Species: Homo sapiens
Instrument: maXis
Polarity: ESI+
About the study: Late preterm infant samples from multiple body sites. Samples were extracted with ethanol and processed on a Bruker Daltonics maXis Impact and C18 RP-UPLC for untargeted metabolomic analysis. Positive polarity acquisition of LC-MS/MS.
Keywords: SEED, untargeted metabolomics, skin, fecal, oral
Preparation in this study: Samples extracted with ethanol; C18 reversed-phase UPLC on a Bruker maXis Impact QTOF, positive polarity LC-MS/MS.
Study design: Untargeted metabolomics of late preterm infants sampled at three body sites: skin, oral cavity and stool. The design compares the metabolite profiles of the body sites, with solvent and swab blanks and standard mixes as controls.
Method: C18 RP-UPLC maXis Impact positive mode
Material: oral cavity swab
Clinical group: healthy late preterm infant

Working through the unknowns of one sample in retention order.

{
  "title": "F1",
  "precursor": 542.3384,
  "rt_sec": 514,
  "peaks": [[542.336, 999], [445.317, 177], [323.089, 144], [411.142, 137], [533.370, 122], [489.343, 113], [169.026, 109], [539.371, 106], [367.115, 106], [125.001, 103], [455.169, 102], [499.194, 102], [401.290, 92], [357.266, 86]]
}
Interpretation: No confident formula. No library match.

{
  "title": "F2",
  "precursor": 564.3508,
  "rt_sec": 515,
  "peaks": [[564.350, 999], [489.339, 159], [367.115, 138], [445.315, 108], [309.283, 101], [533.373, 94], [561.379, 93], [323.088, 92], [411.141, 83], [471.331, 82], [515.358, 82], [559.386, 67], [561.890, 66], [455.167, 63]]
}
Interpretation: No confident formula. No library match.

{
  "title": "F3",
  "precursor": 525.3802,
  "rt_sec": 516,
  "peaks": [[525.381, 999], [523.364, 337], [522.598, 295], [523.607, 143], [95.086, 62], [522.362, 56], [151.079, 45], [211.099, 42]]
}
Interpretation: Ion formula probably C28H54NaO7+. This scan alone may not settle the call.

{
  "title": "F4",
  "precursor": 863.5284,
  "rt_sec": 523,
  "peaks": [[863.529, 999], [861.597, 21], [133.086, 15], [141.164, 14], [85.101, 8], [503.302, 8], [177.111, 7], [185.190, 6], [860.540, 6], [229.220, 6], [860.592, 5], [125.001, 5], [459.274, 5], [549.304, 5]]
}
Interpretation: Low-mass fragments fit 141.164 C10H21+, 85.101 C6H13+. No confident formula. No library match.

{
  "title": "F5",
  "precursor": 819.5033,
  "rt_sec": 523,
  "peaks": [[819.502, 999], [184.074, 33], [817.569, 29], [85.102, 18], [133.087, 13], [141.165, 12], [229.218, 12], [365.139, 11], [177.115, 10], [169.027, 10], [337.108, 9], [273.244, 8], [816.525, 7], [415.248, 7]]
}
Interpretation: Low-mass fragments fit 141.165 C10H21+, 85.102 C6H13+. No confident formula. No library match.

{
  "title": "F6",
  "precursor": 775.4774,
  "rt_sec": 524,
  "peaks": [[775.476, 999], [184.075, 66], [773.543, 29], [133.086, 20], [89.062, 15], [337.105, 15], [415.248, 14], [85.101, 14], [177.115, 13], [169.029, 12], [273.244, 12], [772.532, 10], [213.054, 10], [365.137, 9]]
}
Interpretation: Low-mass fragments fit 85.101 C6H13+. No confident formula. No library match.

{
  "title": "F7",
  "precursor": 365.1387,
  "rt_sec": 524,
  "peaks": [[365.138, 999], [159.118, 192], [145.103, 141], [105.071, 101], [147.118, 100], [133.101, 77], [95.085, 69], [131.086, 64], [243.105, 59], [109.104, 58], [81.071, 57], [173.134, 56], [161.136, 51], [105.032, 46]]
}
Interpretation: [M+Na]+ of C20H22O5; best candidate, uncertain: Di(propylene glycol) dibenzoate, CC(COCC(C)OC(=O)c1ccccc1)OC(=O)c1ccccc1. This ion alone may not settle the call. (p = 0.54).
Fragment ions: 81.071 C6H9+ | 105.071 C8H9+ | 131.086 C10H11+ | 133.101 C10H13+ | 145.103 C11H13+ | 147.118 C11H15+ | 159.118 C12H15+ | 173.134 C13H17+ | 243.105 C15H15O3+ | 365.138 C20H22NaO5+ (precursor)

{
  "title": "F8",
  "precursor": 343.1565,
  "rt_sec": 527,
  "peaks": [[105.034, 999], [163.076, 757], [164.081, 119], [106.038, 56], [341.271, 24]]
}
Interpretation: [M+H]+ of C20H22O5; best candidate, uncertain: Di(propylene glycol) dibenzoate, CC(COCC(C)OC(=O)c1ccccc1)OC(=O)c1ccccc1. (p = 0.61).
Fragment ions: 105.034 C7H5O+ | 163.076 C10H11O2+
Chance of each structure for C20H22O5 [M+H]+: Di(propylene glycol) dibenzoate, CC(COCC(C)OC(=O)c1ccccc1)OC(=O)c1ccccc1 0.61 | 2-(2-benzoyloxypropoxy)propyl benzoate, CC(COC(=O)c1ccccc1)OCC(C)OC(=O)c1ccccc1 0.11 | 3-(3-benzoyloxypropoxy)propyl benzoate, O=C(OCCCOCCCOC(=O)c1ccccc1)c1ccccc1 0.10 | 2-(1-benzoyloxypropan-2-yloxy)propyl benzoate, CC(COC(=O)c1ccccc1)OC(C)COC(=O)c1ccccc1 0.09 | something else 0.09

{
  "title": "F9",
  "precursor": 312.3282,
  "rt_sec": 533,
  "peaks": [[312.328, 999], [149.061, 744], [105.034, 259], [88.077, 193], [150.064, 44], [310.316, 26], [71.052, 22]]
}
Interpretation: The ion is C20H42NO+. This scan alone may not settle the call.

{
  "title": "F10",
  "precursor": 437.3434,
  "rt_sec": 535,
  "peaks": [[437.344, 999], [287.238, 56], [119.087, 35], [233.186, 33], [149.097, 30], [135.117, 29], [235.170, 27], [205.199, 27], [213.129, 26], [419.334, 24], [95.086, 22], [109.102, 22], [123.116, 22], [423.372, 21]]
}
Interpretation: Ion formula probably C30H45O2+. (p = 0.78).
Fragment ions: 95.086 C7H11+ | 109.102 C8H13+ | 119.087 C9H11+ | 123.116 C9H15+ | 135.117 C10H15+ | 149.097 C10H13O+ | 213.129 C15H17O+ | 235.170 C15H23O2+ | 287.238 C20H31O+ | 419.334 C30H43O+ (H2O lost) | 437.344 C30H45O2+ (precursor)

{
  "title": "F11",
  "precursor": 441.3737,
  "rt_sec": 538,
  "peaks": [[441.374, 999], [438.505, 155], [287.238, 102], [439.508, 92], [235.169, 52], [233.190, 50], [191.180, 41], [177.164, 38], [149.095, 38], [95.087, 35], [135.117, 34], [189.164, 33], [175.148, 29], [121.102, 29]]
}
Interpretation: The ion is C30H49O2+. Likely class: Prenol lipids. (p = 1.00).
Fragment ions: 95.087 C7H11+ | 121.102 C9H13+ | 135.117 C10H15+ | 149.095 C10H13O+ | 175.148 C13H19+ | 177.164 C13H21+ | 189.164 C14H21+ | 191.180 C14H23+ | 233.190 C16H25O+ | 235.169 C15H23O2+ | 287.238 C20H31O+ | 441.374 C30H49O2+ (precursor)

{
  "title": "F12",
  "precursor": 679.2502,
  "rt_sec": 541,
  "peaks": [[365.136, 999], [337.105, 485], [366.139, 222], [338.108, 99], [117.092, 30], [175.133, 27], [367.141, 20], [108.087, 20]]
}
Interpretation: Formula candidates: C29H43O18+, score 0.10. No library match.

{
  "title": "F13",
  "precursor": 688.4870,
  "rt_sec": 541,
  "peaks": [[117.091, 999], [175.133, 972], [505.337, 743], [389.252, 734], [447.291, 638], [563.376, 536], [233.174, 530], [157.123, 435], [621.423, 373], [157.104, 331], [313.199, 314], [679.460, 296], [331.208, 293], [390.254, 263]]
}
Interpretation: No confident formula. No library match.

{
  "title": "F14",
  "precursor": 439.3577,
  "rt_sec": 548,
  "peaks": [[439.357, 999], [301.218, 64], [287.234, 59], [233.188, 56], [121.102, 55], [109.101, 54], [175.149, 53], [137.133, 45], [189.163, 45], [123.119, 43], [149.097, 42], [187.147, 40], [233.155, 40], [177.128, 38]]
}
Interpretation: Likely formula C30H46O2 ([M+H]+, ion C30H47O2+). Likely class: Prenol lipids. (p = 0.82).
Fragment ions: 109.101 C8H13+ | 121.102 C9H13+ | 123.119 C9H15+ | 137.133 C10H17+ | 149.097 C10H13O+ | 175.149 C13H19+ | 177.128 C12H17O+ | 187.147 C14H19+ | 189.163 C14H21+ | 233.155 C15H21O2+ | 233.188 C16H25O+ | 301.218 C20H29O2+ | 439.357 C30H47O2+ (precursor)
Chance of each structure for C30H46O2 [M+H]+: Olean-12-ene-3,11-dione, CC1(C)CCC2(C)CCC3(C)C(=CC(=O)C4C5(C)CCC(=O)C(C)(C)C5CCC43C)C2C1 0.07 | CC1(CO)CCC2(C)CCC3(C)C(=CC(=O)C4C5(C)CC=CC(C)(C)C5CCC43C)C2C1 0.04 | something else 0.89

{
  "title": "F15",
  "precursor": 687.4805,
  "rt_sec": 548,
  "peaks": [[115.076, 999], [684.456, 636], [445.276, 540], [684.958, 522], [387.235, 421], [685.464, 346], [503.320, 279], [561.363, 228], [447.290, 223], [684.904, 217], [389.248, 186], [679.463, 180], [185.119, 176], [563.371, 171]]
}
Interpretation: No confident formula. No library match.

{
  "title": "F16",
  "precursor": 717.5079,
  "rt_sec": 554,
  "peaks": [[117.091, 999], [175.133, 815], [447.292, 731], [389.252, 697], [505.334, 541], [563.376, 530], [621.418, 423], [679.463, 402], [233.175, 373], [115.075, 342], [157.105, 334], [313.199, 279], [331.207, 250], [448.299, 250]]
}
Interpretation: Formula candidates: C39H74O9P+, score 0.22; C46H69O6+, score 0.21. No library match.

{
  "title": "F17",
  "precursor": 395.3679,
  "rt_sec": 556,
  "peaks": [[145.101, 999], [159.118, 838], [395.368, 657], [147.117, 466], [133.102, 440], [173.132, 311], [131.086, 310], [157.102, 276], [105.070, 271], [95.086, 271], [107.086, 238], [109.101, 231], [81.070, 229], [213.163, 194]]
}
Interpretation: Ion formula probably C29H47+. (p = 0.88).
Fragment ions: 81.070 C6H9+ | 95.086 C7H11+ | 105.070 C8H9+ | 107.086 C8H11+ | 109.101 C8H13+ | 131.086 C10H11+ | 133.102 C10H13+ | 145.101 C11H13+ | 147.117 C11H15+ | 157.102 C12H13+ | 159.118 C12H15+ | 173.132 C13H17+ | 213.163 C16H21+ | 395.368 C29H47+ (precursor)
Chance of each structure: Ikshusterol, CCC(CCC(C)C1CCC2C3C(O)C=C4CC(O)CCC4(C)C3CCC12C)C(C)C as [M+H-2H2O]+ 0.19 | Stigmast-4-ene-3,6-diol, CCC(CCC(C)C1CCC2C3CC(O)C4=CC(O)CCC4(C)C3CCC12C)C(C)C as [M+H-2H2O]+ 0.04 | CCC(CCC(C)C1CCC2C3C=CC4=CC=CCC4(C)C3CCC12C)C(C)C as [M+H]+ 0.04 | something else 0.73

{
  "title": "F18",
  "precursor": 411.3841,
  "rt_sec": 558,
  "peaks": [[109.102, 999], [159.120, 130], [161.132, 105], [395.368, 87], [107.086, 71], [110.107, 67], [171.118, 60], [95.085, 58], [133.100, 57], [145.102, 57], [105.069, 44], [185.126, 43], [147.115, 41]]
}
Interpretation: Likely formula C26H50O3 ([M+H]+, ion C26H51O3+). This scan alone may not settle the call. (p = 0.86).
Fragment ions: 95.085 C7H11+ | 105.069 C8H9+ | 107.086 C8H11+ | 109.102 C8H13+ | 133.100 C10H13+ | 145.102 C11H13+ | 147.115 C11H15+ | 161.132 C12H17+

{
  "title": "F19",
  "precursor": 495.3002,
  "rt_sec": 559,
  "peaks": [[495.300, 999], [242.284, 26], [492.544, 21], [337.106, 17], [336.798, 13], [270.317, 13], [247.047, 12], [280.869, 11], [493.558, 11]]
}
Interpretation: The ion is C29H45NaO3P+. This ion alone may not settle the call.

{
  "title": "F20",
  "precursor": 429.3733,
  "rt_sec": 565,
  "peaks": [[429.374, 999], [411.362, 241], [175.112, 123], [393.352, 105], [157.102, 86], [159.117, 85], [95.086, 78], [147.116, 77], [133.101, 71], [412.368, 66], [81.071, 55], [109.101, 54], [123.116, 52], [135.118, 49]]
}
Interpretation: [M+H]+ of C29H48O2; a weak lead is CCC(CCC(C)C1CCC2C3C(=O)C=C4CC(O)CCC4(C)C3CCC12C)C(C)C or something close to it. (p = 0.51).
Fragment ions: 81.071 C6H9+ | 95.086 C7H11+ | 109.101 C8H13+ | 123.116 C9H15+ | 133.101 C10H13+ | 135.118 C10H15+ | 147.116 C11H15+ | 157.102 C12H13+ | 159.117 C12H15+ | 175.112 C12H15O+ | 393.352 C29H45+ (2 H2O lost) | 411.362 C29H47O+ (H2O lost) | 429.374 C29H49O2+ (precursor)
Chance of each structure for C29H48O2 [M+H]+: CCC(CCC(C)C1CCC2C3C(=O)C=C4CC(O)CCC4(C)C3CCC12C)C(C)C 0.35 | CCC(CCC(C)C1CCC2C3C(C=O)=C4CC(O)CCC4(C)C3CCC12C)C(C)C 0.07 | Stigmastane-3,6-dione, CCC(CCC(C)C1CCC2C3CC(=O)C4CC(=O)CCC4(C)C3CCC12C)C(C)C 0.05 | something else 0.53

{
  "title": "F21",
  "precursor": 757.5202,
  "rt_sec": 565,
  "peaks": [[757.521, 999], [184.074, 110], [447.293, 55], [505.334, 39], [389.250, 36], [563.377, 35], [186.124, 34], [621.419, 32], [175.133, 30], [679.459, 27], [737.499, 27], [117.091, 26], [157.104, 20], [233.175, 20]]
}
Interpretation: Ion formula probably C42H75N2NaO6P+. This ion alone may not settle the call. (p = 0.80).
Fragment ions: 117.091 C6H13O2+ | 175.133 C9H19O3+ | 186.124 C11H17NNa+ | 757.521 C42H75N2NaO6P+ (precursor)

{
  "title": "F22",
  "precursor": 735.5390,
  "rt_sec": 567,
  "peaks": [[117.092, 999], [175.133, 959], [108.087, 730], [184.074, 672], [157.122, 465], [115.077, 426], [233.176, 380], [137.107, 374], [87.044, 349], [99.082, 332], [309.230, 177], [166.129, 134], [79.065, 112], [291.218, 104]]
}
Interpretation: Ion formula probably C42H76N2O6P+. This scan alone may not settle the call. (p = 0.79).
Fragment ions: 87.044 C4H7O2+ | 99.082 C6H11O+ | 115.077 C6H11O2+ | 117.092 C6H13O2+ | 137.107 C8H13N2+ | 157.122 C9H17O2+ | 175.133 C9H19O3+

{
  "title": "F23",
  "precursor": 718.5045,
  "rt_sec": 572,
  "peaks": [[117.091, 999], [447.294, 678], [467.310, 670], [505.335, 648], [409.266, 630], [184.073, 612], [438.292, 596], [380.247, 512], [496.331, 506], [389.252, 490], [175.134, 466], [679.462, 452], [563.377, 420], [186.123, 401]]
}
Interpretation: Formula candidates: C38H73NO9P+, score 0.19. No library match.

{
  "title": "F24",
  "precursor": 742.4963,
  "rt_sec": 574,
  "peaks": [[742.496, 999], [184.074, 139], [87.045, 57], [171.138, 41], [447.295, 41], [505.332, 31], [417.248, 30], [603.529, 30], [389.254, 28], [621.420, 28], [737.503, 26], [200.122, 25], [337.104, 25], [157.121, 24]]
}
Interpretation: Low-mass fragments fit 87.045 C4H7O2+. Formula candidates: C40H73NO9P+, score 0.09. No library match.

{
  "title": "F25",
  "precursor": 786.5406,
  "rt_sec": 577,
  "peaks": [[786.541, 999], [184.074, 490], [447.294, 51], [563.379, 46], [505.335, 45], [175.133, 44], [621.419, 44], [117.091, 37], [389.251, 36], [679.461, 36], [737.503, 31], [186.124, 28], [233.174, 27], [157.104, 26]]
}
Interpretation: Ion formula probably C44H78NNaO7P+. This ion alone may not settle the call. (p = 0.78).
Fragment ions: 117.091 C6H13O2+ | 175.133 C9H19O3+ | 186.124 C11H17NNa+ | 233.174 C12H25O4+ | 786.541 C44H78NNaO7P+ (precursor)

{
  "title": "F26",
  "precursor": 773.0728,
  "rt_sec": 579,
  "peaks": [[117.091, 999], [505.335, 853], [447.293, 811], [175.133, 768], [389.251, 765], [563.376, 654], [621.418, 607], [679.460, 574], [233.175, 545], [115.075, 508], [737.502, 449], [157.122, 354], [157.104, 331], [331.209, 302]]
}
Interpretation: No confident formula. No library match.

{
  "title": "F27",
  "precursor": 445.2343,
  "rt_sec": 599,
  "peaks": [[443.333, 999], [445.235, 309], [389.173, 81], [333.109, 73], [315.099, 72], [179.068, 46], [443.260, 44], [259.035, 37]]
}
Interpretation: Ion formula probably C20H39NaO7P+. Much of the strong signal is not assigned to this ion.

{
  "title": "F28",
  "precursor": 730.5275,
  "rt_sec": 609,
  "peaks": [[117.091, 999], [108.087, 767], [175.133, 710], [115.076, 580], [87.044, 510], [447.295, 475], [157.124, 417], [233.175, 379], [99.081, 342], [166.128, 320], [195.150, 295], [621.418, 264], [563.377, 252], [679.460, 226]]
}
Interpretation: Low-mass fragments fit 87.044 C4H7O2+. No confident formula. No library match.

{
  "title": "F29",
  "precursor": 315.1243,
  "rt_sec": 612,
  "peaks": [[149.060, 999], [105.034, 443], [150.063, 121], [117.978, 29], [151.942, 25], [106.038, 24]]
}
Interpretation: Likely Diethylene glycol dibenzoate, O=C(OCCOCCOC(=O)c1ccccc1)c1ccccc1 or a close isomer (C18H18O5, [M+H]+). (p = 0.89).
Fragment ions: 105.034 C7H5O+ | 149.060 C9H9O2+
Chance of each structure for C18H18O5 [M+H]+: Diethylene glycol dibenzoate, O=C(OCCOCCOC(=O)c1ccccc1)c1ccccc1 0.45 | something else 0.55
